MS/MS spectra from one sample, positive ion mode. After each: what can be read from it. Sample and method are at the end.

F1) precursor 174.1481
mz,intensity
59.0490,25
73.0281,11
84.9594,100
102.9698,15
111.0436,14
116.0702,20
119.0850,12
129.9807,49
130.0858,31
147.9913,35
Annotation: Ion formula probably C9H20NO2+. Much of the strong signal is not assigned to this ion. Retention 967 s.

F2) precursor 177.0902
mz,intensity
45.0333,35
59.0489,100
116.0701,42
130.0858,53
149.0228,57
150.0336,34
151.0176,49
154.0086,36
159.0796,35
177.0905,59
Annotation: Likely formula C11H12O2 ([M+H]+, ion C11H13O2+). Retention 970 s.

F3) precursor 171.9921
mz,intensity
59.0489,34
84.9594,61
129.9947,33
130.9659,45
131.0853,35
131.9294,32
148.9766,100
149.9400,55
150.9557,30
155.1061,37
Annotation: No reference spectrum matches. Formula: undetermined. Retention 971 s.

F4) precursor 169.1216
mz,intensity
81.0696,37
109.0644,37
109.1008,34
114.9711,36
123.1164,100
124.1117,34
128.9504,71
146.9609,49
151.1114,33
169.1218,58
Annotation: Likely formula C10H16O2 ([M+H]+, ion C10H17O2+). (p = 0.74). Retention 971 s.
Chance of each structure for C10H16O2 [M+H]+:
  jasmolactone, CC=CCCC1CCCC(=O)O1 0.20
  UNII-X12NB2ST6R, CCC=CCCC1CCC(=O)O1 0.08
  1,2-campholide, CC12CCC(CC(=O)O1)C2(C)C 0.05
  none of these 0.67
Peak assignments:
  m/z 81.0696 C6H9+ loss of C4H8O2
  m/z 109.0644 C7H9O+ loss of C3H8O
  m/z 109.1008 C8H13+ loss of C2H4O2
  m/z 123.1164 C9H15+ loss of CH2O2
  m/z 151.1114 C10H15O+ loss of H2O
  m/z 169.1218 C10H17O2+ (precursor)

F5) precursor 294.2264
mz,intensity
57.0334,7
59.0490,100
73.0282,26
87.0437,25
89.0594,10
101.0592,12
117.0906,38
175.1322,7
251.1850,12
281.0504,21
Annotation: Likely formula C14H28O5 ([M+NH4]+, ion C14H32NO5+). (p = 0.86). Retention 973 s.
Peak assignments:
  m/z 57.0334 C3H5O+
  m/z 59.0490 C3H7O+
  m/z 73.0282 C3H5O2+
  m/z 87.0437 C4H7O2+
  m/z 89.0594 C4H9O2+
  m/z 101.0592 C5H9O2+
  m/z 117.0906 C6H13O2+
  m/z 175.1322 C9H19O3+
  m/z 251.1850 C12H27O5+ loss of C2H5N

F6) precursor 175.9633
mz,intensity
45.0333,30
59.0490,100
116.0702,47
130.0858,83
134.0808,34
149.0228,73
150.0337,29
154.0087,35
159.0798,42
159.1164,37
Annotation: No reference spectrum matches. Formula: undetermined. Retention 974 s.

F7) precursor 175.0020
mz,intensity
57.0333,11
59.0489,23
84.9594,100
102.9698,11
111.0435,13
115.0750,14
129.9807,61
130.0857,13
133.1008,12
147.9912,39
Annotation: Likely calcium adduct ion: CaC3H7N2O4+. (p = 0.57). Retention 974 s.

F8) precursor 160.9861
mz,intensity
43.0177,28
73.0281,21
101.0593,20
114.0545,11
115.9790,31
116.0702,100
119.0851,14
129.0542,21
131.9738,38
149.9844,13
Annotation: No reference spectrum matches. Formula: undetermined. Retention 975 s.

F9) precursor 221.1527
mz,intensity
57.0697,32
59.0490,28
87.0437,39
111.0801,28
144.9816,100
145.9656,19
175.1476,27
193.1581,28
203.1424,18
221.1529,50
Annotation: Likely formula C14H20O2 ([M+H]+, ion C14H21O2+). (p = 0.90). Retention 977 s.
Peak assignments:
  m/z 57.0697 C4H9+
  m/z 59.0490 C3H7O+
  m/z 87.0437 C4H7O2+
  m/z 111.0801 C7H11O+
  m/z 175.1476 C13H19+ loss of CH2O2
  m/z 193.1581 C13H21O+ loss of CO
  m/z 203.1424 C14H19O+ loss of H2O
  m/z 221.1529 C14H21O2+ (precursor)

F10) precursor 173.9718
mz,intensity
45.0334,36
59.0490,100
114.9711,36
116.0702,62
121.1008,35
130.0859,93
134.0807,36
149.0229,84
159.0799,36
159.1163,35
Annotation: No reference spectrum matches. Formula: undetermined. Retention 979 s.

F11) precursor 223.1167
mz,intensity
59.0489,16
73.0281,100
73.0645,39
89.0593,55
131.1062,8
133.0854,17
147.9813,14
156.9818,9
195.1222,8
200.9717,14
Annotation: [M+H]+ of C9H18O6; best candidate, uncertain: 2-[2-[2-(2-hydroxyethoxy)ethoxy]ethoxy]ethyl formate, O=COCCOCCOCCOCCO. (p = 0.50). Retention 982 s.
Chance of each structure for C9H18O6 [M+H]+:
  2-[2-[2-(2-hydroxyethoxy)ethoxy]ethoxy]ethyl formate, O=COCCOCCOCCOCCO 0.50
  none of these 0.50
Peak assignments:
  m/z 59.0489 C3H7O+
  m/z 73.0281 C3H5O2+
  m/z 73.0645 C4H9O+
  m/z 89.0593 C4H9O2+
  m/z 131.1062 C7H15O2+ loss of C2H4O4
  m/z 133.0854 C6H13O3+ loss of C3H6O3
  m/z 195.1222 C8H19O5+ loss of CO

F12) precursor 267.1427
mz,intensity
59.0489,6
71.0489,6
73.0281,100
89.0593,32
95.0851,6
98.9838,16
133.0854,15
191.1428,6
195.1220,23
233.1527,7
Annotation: Likely formula C11H22O7 ([M+H]+, ion C11H23O7+). (p = 0.81). Retention 986 s.
Peak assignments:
  m/z 59.0489 C3H7O+
  m/z 71.0489 C4H7O+
  m/z 73.0281 C3H5O2+
  m/z 89.0593 C4H9O2+
  m/z 95.0851 C7H11+
  m/z 133.0854 C6H13O3+
  m/z 195.1220 C8H19O5+ loss of C3H4O2

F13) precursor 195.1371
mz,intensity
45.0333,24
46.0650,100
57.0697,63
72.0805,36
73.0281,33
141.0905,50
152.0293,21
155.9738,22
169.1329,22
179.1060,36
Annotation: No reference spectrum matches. Formula: undetermined. Fragments with one fitting formula: 141.0905 C8H13O2+, 73.0281 C3H5O2+, 72.0805 C4H10N+, 57.0697 C4H9+, 46.0650 C2H8N+, 45.0333 C2H5O+. Retention 987 s.

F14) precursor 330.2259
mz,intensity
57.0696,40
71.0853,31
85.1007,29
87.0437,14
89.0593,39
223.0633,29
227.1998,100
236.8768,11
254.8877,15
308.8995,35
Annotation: Ion formula probably C17H32NO5+. (p = 0.75). Retention 989 s.
Peak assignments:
  m/z 57.0696 C4H9+
  m/z 71.0853 C5H11+
  m/z 85.1007 C6H13+
  m/z 87.0437 C4H7O2+
  m/z 227.1998 C14H27O2+

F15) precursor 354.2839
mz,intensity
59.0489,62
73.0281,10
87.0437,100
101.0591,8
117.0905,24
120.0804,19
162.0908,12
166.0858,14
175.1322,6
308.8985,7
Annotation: Likely formula C17H36O6 ([M+NH4]+, ion C17H40NO6+). Likely class: Organooxygen compounds. (p = 0.81). Retention 993 s.
Chance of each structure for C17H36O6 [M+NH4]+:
  CCOCC(C)OCC(C)OCC(C)OCC(C)OCC(C)O 0.10
  CCOC(C)COC(C)COC(C)COC(C)COC(C)CO 0.04
  none of these 0.86
Peak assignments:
  m/z 59.0489 C3H7O+
  m/z 73.0281 C3H5O2+
  m/z 87.0437 C4H7O2+
  m/z 101.0591 C5H9O2+
  m/z 117.0905 C6H13O2+
  m/z 175.1322 C9H19O3+

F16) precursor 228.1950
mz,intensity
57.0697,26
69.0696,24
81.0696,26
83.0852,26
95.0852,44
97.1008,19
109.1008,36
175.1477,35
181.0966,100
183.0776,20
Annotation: Likely formula C13H22O2 ([M+NH4]+, ion C13H26NO2+). (p = 0.97). Retention 993 s.
Peak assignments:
  m/z 57.0697 C4H9+
  m/z 69.0696 C5H9+
  m/z 81.0696 C6H9+
  m/z 83.0852 C6H11+
  m/z 95.0852 C7H11+
  m/z 97.1008 C7H13+
  m/z 109.1008 C8H13+
  m/z 175.1477 C13H19+ loss of 2 H2O + NH3

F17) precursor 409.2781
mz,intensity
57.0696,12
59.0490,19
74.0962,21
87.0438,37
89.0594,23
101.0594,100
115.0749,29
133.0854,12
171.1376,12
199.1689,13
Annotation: Ion formula probably C20H41O8+. The call may need more than this one scan. (p = 0.64). Retention 994 s.
Peak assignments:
  m/z 57.0696 C4H9+
  m/z 59.0490 C3H7O+
  m/z 87.0438 C4H7O2+
  m/z 89.0594 C4H9O2+
  m/z 101.0594 C5H9O2+
  m/z 115.0749 C6H11O2+
  m/z 133.0854 C6H13O3+
  m/z 171.1376 C10H19O2+
  m/z 199.1689 C12H23O2+

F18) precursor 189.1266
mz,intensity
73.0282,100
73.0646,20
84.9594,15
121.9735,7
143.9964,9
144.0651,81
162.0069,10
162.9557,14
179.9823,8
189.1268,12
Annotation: Ion formula probably C13H17O+. Another ion of the same compound would help confirm this. Much of the strong signal is not assigned to this ion. Retention 998 s.

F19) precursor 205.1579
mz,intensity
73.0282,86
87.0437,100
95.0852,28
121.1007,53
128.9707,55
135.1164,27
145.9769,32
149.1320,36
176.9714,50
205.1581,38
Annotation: The ion is C14H21O+. Much of the strong signal is not assigned to this ion. Retention 998 s.

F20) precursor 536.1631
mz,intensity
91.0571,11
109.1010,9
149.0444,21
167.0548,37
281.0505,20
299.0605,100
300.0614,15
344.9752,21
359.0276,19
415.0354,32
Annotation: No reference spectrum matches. Formula: undetermined. Fragments with one fitting formula: 109.1010 C8H13+. Retention 998 s.

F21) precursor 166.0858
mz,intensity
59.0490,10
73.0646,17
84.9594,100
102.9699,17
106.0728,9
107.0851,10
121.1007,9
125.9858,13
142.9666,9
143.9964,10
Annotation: Ion formula probably C9H12NO2+. Much of the strong signal is not assigned to this ion. Retention 998 s.

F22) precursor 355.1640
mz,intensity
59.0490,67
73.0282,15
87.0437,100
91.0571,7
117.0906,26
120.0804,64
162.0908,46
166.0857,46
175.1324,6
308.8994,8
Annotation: [M+H]+ of C20H22N2O4; a weak lead is CC(=O)NC(Cc1ccccc1)C(=O)NC(Cc1ccccc1)C(=O)O or something close to it. (p = 0.52). Retention 1001 s.
Chance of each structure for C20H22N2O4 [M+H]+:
  CC(=O)NC(Cc1ccccc1)C(=O)NC(Cc1ccccc1)C(=O)O 0.37
  none of these 0.63
Peak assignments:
  m/z 59.0490 C3H7O+
  m/z 73.0282 C3H5O2+
  m/z 87.0437 C4H7O2+
  m/z 117.0906 C6H13O2+
  m/z 120.0804 C8H10N+
  m/z 162.0908 C10H12NO+
  m/z 166.0857 C9H12NO2+

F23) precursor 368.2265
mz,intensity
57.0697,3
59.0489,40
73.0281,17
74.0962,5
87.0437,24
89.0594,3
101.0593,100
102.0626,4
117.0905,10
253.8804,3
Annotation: [M+NH4]+ of C16H30O8; a weak lead is C(COCCOCCOCC1CO1)OCCOCCOCC1CO1 or something close to it. (p = 0.51). Retention 1001 s.
Chance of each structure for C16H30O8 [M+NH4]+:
  C(COCCOCCOCC1CO1)OCCOCCOCC1CO1 0.25
  CCOC(=O)CCOCCOCCOCCOCCC(=O)OCC 0.06
  none of these 0.69
Peak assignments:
  m/z 59.0489 C3H7O+
  m/z 73.0281 C3H5O2+
  m/z 87.0437 C4H7O2+
  m/z 101.0593 C5H9O2+
  m/z 117.0905 C6H13O2+

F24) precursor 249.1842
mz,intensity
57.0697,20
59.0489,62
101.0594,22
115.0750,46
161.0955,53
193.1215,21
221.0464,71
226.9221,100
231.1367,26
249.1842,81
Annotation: Ion formula probably C16H25O2+. (p = 0.75). Retention 1002 s.
Peak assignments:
  m/z 57.0697 C4H9+
  m/z 59.0489 C3H7O+
  m/z 101.0594 C5H9O2+
  m/z 115.0750 C6H11O2+
  m/z 161.0955 C11H13O+ loss of C5H12O
  m/z 193.1215 C12H17O2+ loss of C4H8
  m/z 249.1842 C16H25O2+ (precursor)

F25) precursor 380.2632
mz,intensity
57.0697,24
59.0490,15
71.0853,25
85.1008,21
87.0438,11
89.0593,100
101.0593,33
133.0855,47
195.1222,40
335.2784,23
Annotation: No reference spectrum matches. Formula candidates: C18H38NO7+ (score 0.72, explains 94%). Under C18H38NO7+: assigned ions: 195.1222 C8H19O5+, 133.0855 C6H13O3+, 101.0593 C5H9O2+, 89.0593 C4H9O2+, 87.0438 C4H7O2+, 85.1008 C6H13+, 71.0853 C5H11+, 59.0490 C3H7O+, 57.0697 C4H9+. Retention 1003 s.

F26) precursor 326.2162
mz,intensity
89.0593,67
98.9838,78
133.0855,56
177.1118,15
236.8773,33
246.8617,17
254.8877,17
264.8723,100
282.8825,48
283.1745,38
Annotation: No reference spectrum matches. Formula: undetermined. Fragments with one fitting formula: 133.0855 C6H13O3+, 89.0593 C4H9O2+. Retention 1007 s.

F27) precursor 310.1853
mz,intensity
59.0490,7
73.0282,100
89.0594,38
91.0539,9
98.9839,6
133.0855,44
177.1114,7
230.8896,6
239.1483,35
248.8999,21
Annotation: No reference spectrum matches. Formula candidates: C13H28NO7+ (score 0.41, explains 77%). Fragments with one fitting formula: 133.0855 C6H13O3+, 91.0539 C7H7+, 89.0594 C4H9O2+, 73.0282 C3H5O2+, 59.0490 C3H7O+. Retention 1011 s.

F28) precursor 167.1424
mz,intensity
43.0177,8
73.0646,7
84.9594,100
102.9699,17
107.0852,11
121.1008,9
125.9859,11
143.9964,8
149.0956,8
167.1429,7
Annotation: Likely formula C11H18O ([M+H]+, ion C11H19O+). Much of the strong signal is not assigned to this ion. Retention 1014 s.

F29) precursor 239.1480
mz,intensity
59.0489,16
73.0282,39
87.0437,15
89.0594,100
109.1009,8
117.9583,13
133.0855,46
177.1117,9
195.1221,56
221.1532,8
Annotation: [M+H]+ of C10H22O6; a weak lead is pentaethylene glycol, OCCOCCOCCOCCOCCO or something close to it. (p = 0.56). Retention 1015 s.
Chance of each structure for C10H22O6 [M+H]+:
  pentaethylene glycol, OCCOCCOCCOCCOCCO 0.42
  none of these 0.58
Peak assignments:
  m/z 59.0489 C3H7O+
  m/z 73.0282 C3H5O2+
  m/z 87.0437 C4H7O2+
  m/z 89.0594 C4H9O2+
  m/z 109.1009 C8H13+
  m/z 133.0855 C6H13O3+
  m/z 177.1117 C8H17O4+ loss of C2H6O2
  m/z 195.1221 C8H19O5+ loss of C2H4O

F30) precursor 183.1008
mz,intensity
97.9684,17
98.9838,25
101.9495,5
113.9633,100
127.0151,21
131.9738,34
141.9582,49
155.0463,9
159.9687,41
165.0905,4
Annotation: Ion formula probably C10H15O3+. The call may need more than this one scan. Much of the strong signal is not assigned to this ion. Retention 1016 s.

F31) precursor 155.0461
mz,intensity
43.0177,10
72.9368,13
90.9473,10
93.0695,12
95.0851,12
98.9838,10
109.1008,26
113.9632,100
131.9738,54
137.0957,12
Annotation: Ion formula probably C4H12O4P+. May be an in-source fragment. Much of the strong signal is not assigned to this ion. Retention 1017 s.

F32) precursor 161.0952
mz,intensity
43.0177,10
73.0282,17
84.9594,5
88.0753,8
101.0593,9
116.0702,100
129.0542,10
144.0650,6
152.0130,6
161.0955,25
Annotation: Ion formula probably C11H13O+. May be an in-source fragment. Much of the strong signal is not assigned to this ion. Retention 1018 s.

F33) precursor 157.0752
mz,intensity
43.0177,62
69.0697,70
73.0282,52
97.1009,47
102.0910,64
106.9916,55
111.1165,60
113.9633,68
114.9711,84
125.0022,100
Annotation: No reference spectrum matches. Formula: undetermined. Retention 1018 s.

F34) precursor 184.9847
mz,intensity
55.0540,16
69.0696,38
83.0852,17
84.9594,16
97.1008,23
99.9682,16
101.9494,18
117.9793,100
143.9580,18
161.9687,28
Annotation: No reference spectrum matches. Formula: undetermined. Retention 1019 s.

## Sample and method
Sample origin: Archangium primigenium
Acquired on: Orbitrap Fusion
Method: Orbitrap Fusion
Data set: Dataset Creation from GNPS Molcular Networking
